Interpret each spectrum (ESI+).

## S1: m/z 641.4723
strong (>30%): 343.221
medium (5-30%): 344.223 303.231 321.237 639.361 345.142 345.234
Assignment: Ranked ion formulas (unconfirmed): C35H65N2O8+ (90% of fragment height). RT = 6.1 min

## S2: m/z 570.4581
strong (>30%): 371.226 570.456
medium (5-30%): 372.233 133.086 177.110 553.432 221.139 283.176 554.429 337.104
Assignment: Tentative composition C29H64NO9+. (p = 0.65). RT = 7.0 min.
Ranked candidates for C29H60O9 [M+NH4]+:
  CCCCCCCCCCCC(C)OCCOCCOCCOCCOCCOCCOCCOCCO: 0.26
  CCCCCCCCCCC(CC)OCCOCCOCCOCCOCCOCCOCCOCCO (in silico): 0.03
  something else: 0.71
Annotated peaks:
  133.086: C6H13O3+
  221.139: C10H21O5+
  283.176: C12H27O7+
  371.226: C16H35O9+
  553.432: C29H61O9+ loss of NH3
  554.429: C28H60NO9+ loss of CH4
  570.456: precursor

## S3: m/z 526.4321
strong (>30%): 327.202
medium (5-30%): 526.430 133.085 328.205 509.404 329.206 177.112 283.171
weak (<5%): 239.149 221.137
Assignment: C27H60NO8+; most likely C27H56O8 as [M+NH4]+. No structure assigned. (p = 0.78). RT = 7.1 min.
Ranked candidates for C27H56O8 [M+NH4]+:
  CCCCCCCCCCCC(C)OCCOCCOCCOCCOCCOCCOCCO (in silico): 0.07
  CCCCC(CCCC)(CCCC)OCCOCCOCCOCCOCCOCCOCCO: 0.03
  CCCCCCC(CCCCCC)OCCOCCOCCOCCOCCOCCOCCO (in silico): 0.03
  CCCCCCCCCCC(CC)OCCOCCOCCOCCOCCOCCOCCO (in silico): 0.03
  something else: 0.84
Annotated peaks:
  327.202: C14H31O8+
  509.404: C27H57O8+ loss of NH3
  526.430: precursor

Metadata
Source: Cyanobacteria
Mass spectrometer: maXis
Dataset: Cyanobacteria Plate 32 33 34
Tags: cyanobacterial extracts
Repository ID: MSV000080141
